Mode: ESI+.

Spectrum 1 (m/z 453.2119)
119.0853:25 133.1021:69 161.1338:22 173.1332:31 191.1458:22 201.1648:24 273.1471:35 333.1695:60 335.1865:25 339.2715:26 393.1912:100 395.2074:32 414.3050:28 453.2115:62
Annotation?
Precursor loses C2H4O2 to 393.1912, C6H12O6 to 273.1471. Low-mass fragments fit 161.1338 C12H17+. Ranked ion formulas (unconfirmed): C21H34NaO9+ (score 0.10, explains 82%). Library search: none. It comes off at 5.9 min.

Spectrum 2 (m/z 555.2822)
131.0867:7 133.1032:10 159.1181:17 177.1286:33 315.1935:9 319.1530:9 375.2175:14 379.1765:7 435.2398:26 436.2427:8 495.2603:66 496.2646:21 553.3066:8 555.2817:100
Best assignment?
Precursor loses C2H4O2 to 495.2603, C6H12O6 to 375.2175. Low-mass fragments fit 159.1181 C12H15+, 131.0867 C10H11+. No confident formula. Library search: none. It comes off at 7.0 min.

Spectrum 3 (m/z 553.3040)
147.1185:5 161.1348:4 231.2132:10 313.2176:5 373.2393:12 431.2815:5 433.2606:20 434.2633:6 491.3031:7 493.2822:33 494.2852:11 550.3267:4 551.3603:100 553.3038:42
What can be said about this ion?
Precursor loses C2H4O2 to 493.2822, C6H12O6 to 373.2393. No confident formula. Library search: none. It comes off at 7.8 min.

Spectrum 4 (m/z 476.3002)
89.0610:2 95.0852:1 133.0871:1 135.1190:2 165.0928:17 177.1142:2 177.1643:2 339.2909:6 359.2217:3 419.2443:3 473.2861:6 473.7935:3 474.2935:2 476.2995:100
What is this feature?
Low-mass fragments fit 135.1190 C10H15+, 89.0610 C4H9O2+. No confident formula. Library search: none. It comes off at 7.1 min.

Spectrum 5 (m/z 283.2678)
69.0717:47[C5H9+] 79.0561:35[C6H7+] 81.0718:49[C6H9+] 83.0873:66[C6H11+] 93.0716:76[C7H9+] 95.0875:75[C7H11+] 97.0667:51[C6H9O+] 97.1031:62[C7H13+] 107.0875:85[C8H11+] 109.1030:40[C8H13+] 111.0826:35[C7H11O+] 121.1035:88[C9H13+] 135.1193:100[C10H15+] 149.1350:59[C11H17+]
Best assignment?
Likely formula C18H34O2 ([M+H]+, ion C18H35O2+). Likely class: Fatty Acyls. Estimated probability 0.86. It comes off at 7.7 min.

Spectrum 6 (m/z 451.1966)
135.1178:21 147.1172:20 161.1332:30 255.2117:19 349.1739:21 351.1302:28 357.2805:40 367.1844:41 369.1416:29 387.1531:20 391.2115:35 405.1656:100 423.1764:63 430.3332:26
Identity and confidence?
Low-mass fragments fit 135.1178 C10H15+. No confident formula. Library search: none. It comes off at 6.5 min.

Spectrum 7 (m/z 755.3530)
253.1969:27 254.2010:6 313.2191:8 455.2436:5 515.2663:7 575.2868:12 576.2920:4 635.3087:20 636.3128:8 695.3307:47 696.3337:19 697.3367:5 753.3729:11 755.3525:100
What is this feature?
Precursor loses C2H4O2 to 695.3307, C6H12O6 to 575.2868. No confident formula. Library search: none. It comes off at 7.2 min.

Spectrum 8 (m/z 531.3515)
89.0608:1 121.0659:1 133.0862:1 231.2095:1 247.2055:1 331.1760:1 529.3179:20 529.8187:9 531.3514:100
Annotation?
Tentative composition C28H51O9+. A better scan would help confirm this. It comes off at 7.6 min.

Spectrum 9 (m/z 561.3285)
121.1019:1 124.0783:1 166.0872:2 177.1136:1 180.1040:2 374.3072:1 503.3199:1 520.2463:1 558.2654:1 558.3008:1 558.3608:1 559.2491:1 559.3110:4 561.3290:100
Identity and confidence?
No confident formula. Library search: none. It comes off at 5.8 min.

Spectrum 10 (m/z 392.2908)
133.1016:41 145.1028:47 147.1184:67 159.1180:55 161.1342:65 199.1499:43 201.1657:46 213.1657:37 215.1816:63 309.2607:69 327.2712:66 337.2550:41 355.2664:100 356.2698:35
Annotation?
Likely 12-Ketolithocholic acid, CC(CCC(=O)O)C1CCC2C3CCC4CC(O)CCC4(C)C3CC(=O)C12C or a close isomer (C24H38O4, [M+H]+). What was isolated is the M+1 isotope of that ion. Estimated probability 0.78. It comes off at 6.0 min.

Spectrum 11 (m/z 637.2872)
255.1764:25[C18H23O+] 343.1337:92 397.2024:12[C22H30NaO5+] 457.2239:17[C24H34NaO7+] 461.2821:13[C23H41O9+] 517.2446:38 519.2604:11 577.2651:75[C28H42NaO11+] 578.2689:23 579.2809:29 581.2668:10[C29H41O12+] 597.2660:10 635.3942:12 637.2861:100[C30H46NaO13+ (precursor)]
Identity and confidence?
Tentative composition C30H46NaO13+. Estimated probability 0.54. It comes off at 6.4 min.

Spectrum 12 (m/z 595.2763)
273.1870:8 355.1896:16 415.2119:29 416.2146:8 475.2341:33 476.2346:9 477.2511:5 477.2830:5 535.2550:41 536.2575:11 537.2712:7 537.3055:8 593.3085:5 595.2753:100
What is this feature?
Precursor loses C2H4O2 to 535.2550, C6H12O6 to 415.2119. No confident formula. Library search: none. It comes off at 6.7 min.

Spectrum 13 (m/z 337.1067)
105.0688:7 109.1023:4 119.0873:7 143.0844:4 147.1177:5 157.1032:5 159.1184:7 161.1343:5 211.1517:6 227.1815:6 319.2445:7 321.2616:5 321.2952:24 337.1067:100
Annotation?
The ion is C18H18NaO5+. A better scan would help confirm this. It comes off at 6.6 min.

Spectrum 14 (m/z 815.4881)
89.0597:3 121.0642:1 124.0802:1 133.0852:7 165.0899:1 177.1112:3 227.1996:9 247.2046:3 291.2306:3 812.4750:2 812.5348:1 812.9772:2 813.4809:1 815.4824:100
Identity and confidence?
Low-mass fragments fit 89.0597 C4H9O2+. No confident formula. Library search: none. It comes off at 7.4 min.

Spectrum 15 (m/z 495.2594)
105.0702:9[C8H9+] 119.0866:23[C9H11+] 133.1016:18[C10H13+] 175.1490:100[C13H19+] 176.1526:16 315.1941:16[C18H28NaO3+] 317.1747:16[C17H26NaO4+] 375.2169:26 377.1960:35 435.2382:40[C22H36NaO7+] 436.2417:11 437.2173:69 438.2199:12 495.2597:38[C24H40NaO9+ (precursor)]
Annotation?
Likely formula C24H40O9 ([M+Na]+, ion C24H40NaO9+). Estimated probability 0.90. It comes off at 6.6 min.

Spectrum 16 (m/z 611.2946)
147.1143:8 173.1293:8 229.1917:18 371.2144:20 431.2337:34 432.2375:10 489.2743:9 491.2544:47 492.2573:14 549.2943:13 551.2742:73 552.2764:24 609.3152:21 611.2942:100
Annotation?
Precursor loses C2H4O2 to 551.2742, C6H12O6 to 431.2337. No confident formula. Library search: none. It comes off at 7.2 min.

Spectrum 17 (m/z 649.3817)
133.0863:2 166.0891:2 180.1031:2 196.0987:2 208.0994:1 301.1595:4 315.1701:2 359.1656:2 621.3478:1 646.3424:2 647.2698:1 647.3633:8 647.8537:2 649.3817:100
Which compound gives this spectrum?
Precursor loses C2H4 to 621.3478. No confident formula. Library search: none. It comes off at 5.8 min.

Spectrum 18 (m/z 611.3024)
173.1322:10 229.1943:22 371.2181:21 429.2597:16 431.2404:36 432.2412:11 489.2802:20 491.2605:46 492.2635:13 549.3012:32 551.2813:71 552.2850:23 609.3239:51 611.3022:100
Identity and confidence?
Precursor loses C2H4O2 to 551.2813, C6H12O6 to 431.2404. No confident formula. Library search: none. It comes off at 7.2 min.

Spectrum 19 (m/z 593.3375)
124.0773:6[C7H10NO+] 180.1034:100[C10H14NO2+] 181.1060:10 303.1726:42[C17H23N2O3+] 304.1759:8 343.1684:10 344.1742:7 468.2511:5[C26H34N3O5+] 590.3631:14 591.3741:21
Identity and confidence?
Tentatively Urobilinogen, CCC1=C(C)C(Cc2[nH]c(Cc3[nH]c(CC4NC(=O)C(C)=C4CC)c(C)c3CCC(=O)O)c(CCC(=O)O)c2C)NC1=O (C33H44N4O6, [M+H]+). Estimated probability 0.64. It comes off at 5.9 min.
Candidates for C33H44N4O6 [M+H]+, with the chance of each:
- Urobilinogen, CCC1=C(C)C(Cc2[nH]c(Cc3[nH]c(CC4NC(=O)C(C)=C4CC)c(C)c3CCC(=O)O)c(CCC(=O)O)c2C)NC1=O (0.64)
- CCC1=C(C)C(Cc2[nH]c(Cc3[nH]c(CC4NC(=O)C(CC)=C4C)c(C)c3CCC(=O)O)c(CCC(=O)O)c2C)NC1=O (0.06)
- none of these (0.30)

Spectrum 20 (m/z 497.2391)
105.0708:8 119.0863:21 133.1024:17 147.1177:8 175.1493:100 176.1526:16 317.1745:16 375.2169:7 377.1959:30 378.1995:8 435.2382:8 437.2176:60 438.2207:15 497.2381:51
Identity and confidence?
Precursor loses C2H4O2 to 437.2176, C6H12O6 to 317.1745. Low-mass fragments fit 133.1024 C10H13+, 105.0708 C8H9+. No confident formula. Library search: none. It comes off at 6.7 min.

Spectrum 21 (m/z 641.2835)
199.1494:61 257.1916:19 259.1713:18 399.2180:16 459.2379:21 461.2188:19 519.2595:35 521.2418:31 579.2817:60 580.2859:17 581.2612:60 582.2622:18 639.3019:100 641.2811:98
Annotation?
Precursor loses C2H4O2 to 581.2612, C6H12O6 to 461.2188. No confident formula. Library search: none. It comes off at 6.5 min.

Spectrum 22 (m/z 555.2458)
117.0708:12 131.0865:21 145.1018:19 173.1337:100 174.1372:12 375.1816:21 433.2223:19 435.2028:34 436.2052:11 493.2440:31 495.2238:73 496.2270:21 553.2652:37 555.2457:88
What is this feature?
Precursor loses C2H4O2 to 495.2238, C6H12O6 to 375.1816. Low-mass fragments fit 117.0708 C9H9+. No confident formula. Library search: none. It comes off at 6.3 min.

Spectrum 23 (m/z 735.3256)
143.0339:8 145.0517:9 225.0083:13 533.3655:7 691.3365:100[C36H44N8NaO5+] 692.3407:34 693.3353:10 732.4619:11 733.4759:54 735.3255:75[C37H44N8NaO7+ (precursor)]
What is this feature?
Tentative composition C37H44N8NaO7+. The call may need more than this one scan. Estimated probability 0.51. It comes off at 6.5 min.

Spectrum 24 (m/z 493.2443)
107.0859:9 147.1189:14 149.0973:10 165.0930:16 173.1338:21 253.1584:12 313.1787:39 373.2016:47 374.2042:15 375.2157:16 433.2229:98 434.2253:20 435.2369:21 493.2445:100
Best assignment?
Precursor loses C2H4O2 to 433.2229, C6H12O6 to 313.1787. No confident formula. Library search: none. It comes off at 6.4 min.

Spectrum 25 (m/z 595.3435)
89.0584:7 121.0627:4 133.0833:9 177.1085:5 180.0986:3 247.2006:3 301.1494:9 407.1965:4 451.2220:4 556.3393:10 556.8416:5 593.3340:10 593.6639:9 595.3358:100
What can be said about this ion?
Likely formula C33H44N4O6 ([M+H]+, ion C33H45N4O6+). What was isolated is the M+2 isotope of that ion. Estimated probability 0.72. It comes off at 7.4 min.

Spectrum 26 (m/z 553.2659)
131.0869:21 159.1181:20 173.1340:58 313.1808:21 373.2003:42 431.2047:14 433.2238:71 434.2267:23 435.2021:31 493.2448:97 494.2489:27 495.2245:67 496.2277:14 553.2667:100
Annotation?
Precursor loses C2H4O2 to 493.2448, C6H12O6 to 373.2003. Low-mass fragments fit 173.1340 C13H17+, 159.1181 C12H15+, 131.0869 C10H11+. No confident formula. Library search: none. It comes off at 6.3 min.

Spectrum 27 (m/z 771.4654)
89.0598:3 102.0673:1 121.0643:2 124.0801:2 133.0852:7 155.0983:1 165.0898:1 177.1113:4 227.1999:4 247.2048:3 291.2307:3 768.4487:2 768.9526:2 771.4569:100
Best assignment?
Low-mass fragments fit 89.0598 C4H9O2+. No confident formula. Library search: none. It comes off at 7.4 min.

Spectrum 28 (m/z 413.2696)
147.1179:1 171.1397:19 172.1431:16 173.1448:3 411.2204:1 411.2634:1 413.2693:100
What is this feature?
The ion is C24H38NaO4+. This ion alone may not settle the call. It comes off at 6.0 min.

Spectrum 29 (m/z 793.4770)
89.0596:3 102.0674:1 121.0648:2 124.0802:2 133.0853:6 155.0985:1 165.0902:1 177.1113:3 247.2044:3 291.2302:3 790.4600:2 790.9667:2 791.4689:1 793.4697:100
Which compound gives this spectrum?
Low-mass fragments fit 89.0596 C4H9O2+. No confident formula. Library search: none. It comes off at 7.4 min.

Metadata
Source: Homo sapiens
Mass spectrometer: maXis
Study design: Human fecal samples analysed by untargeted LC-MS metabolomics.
Preparation in this study: C18 reversed-phase UPLC coupled to Bruker Daltonics maXis Impact QTOF mass spectrometer.
Method: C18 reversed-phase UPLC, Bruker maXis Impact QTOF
Material: feces
Dataset: ONR - Human- QTOF
